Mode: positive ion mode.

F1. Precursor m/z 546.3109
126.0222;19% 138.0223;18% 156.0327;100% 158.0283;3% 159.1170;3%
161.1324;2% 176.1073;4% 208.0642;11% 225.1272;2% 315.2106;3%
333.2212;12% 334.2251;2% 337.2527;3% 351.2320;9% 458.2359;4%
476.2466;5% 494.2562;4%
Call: C27H48NO8S+; most likely C27H47NO8S as [M+H]+. No structure assigned. (p = 0.80). RT = 197 s.
Chance of each structure for C27H47NO8S [M+H]+: 12% CC(CCC(=O)NC(CO)CS(=O)(=O)O)C1CCC2C3C(O)C(O)C4CC(O)CCC4(C)C3CCC12C (in silico); 4% CC(CCC(=O)NC(CO)CS(=O)(=O)O)C1CCC2C3C(O)CC4CC(O)CCC4(C)C3CC(O)C12C; 84% something else
Peak formulas, by exact mass: m/z 126.0222 C2H8NO3S+; m/z 138.0223 C3H8NO3S+; m/z 156.0327 C3H10NO4S+; m/z 176.1073 C11H14NO+; m/z 208.0642 C7H14NO4S+; m/z 333.2212 C24H29O+; m/z 351.2320 C24H31O2+ loss of C3H17NO6S; m/z 458.2359 C26H36NO4S+ loss of CH12O4; m/z 476.2466 C26H38NO5S+ loss of CH10O3; m/z 494.2562 C26H40NO6S+ loss of CH8O2

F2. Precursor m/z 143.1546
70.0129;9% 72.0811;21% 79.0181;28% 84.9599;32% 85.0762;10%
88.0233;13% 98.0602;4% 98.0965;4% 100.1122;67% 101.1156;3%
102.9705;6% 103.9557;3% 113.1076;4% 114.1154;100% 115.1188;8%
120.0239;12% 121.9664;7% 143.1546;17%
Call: C8H19N2+; most likely C8H18N2 as [M+H]+. No structure assigned. (p = 0.74). RT = 204 s.
Peak formulas, by exact mass: m/z 72.0811 C4H10N+ loss of C4H9N; m/z 85.0762 C4H9N2+ loss of C4H10; m/z 98.0965 C6H12N+ loss of C2H7N; m/z 100.1122 C6H14N+ loss of C2H5N; m/z 113.1076 C6H13N2+ loss of C2H6; m/z 143.1546 precursor

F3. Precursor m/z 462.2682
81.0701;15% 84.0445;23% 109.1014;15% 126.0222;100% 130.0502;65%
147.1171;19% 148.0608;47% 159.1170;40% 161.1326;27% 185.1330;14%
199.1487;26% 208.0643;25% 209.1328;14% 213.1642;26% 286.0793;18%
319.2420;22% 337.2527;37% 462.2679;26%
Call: Tentative composition C26H40NO4S+. (p = 0.64). RT = 206 s.
Peak formulas, by exact mass: m/z 81.0701 C6H9+; m/z 84.0445 C4H6NO+; m/z 109.1014 C8H13+; m/z 126.0222 C2H8NO3S+; m/z 130.0502 C5H8NO3+; m/z 147.1171 C11H15+; m/z 148.0608 C5H10NO4+; m/z 159.1170 C12H15+; m/z 161.1326 C12H17+; m/z 185.1330 C14H17+; m/z 199.1487 C15H19+; m/z 208.0643 C7H14NO4S+; m/z 209.1328 C16H17+; m/z 213.1642 C16H21+; m/z 319.2420 C24H31+ loss of C2H9NO4S; m/z 337.2527 C24H33O+ loss of C2H7NO3S; m/z 462.2679 precursor

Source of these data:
Species: Mus musculus
Mass spectrometer: Q Exactive
Material: feces
Treatment: mono-colonized with Lachnospiraceae sp
Title: Mono-Colonized GF Reporter Mice
Tags: Germ-free, Mouse
Accession: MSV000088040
